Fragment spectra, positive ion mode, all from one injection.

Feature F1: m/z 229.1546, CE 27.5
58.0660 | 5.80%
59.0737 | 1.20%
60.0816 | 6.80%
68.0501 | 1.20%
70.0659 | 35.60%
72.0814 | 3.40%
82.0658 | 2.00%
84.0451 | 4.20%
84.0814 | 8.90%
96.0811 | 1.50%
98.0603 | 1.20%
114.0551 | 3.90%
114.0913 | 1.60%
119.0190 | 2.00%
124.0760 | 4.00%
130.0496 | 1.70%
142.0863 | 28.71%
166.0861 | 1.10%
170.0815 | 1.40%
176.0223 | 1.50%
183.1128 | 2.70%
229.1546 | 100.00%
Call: [M]+ of C11H21N2O3; best candidate, uncertain: Tmap, CC(C(=O)N1CCCC1C(=O)[O-])[N+](C)(C)C. (p = 0.67).
Peak assignments: 58.0660: C3H8N+ | 60.0816: C3H10N+ | 70.0659: C4H8N+ | 72.0814: C4H10N+ | 82.0658: C5H8N+ | 84.0451: C4H6NO+ | 84.0814: C5H10N+ | 96.0811: C6H10N+ | 114.0551: C5H8NO2+ | 114.0913: C6H12NO+ | 124.0760: C7H10NO+ | 130.0496: C5H8NO3+ | 142.0863: C7H12NO2+ | 183.1128: C9H15N2O2+ | 229.1546: C11H21N2O3+ precursor
Ranked candidates for C11H20N2O3 [M]+: 67% Tmap, CC(C(=O)N1CCCC1C(=O)[O-])[N+](C)(C)C | 33% none of these

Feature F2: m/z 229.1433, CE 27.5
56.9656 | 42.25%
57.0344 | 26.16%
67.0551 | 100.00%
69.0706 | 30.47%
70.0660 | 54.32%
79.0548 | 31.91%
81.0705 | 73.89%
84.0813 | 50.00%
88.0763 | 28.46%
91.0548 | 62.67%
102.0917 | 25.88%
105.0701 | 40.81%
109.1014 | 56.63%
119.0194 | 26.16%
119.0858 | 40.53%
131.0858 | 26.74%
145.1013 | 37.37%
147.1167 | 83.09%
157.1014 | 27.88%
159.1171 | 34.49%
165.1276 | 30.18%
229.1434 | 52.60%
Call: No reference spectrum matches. Formula: undetermined. Mass differences fit CH2O2 + H2O to 165.1276. By mass alone: 165.1276 C11H17O+, 109.1014 C8H13+, 84.0813 C5H10N+.

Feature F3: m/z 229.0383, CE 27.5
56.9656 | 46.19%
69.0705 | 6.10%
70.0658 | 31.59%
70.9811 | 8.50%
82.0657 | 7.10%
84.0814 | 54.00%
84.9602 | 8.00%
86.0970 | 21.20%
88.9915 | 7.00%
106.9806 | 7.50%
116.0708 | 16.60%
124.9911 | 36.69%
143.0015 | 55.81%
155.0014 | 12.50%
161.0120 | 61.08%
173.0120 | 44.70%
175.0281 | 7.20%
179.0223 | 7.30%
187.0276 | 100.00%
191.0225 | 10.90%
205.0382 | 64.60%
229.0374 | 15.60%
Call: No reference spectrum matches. Formula: undetermined. Mass differences fit C2H2O to 187.0276. By mass alone: 82.0657 C5H8N+.

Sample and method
Source given for the study: Hemerocallis fulva
MS platform: Q Exactive
Title: Reference metabolome of Hemerocallis fulva, several tissues, redundant spectra removed
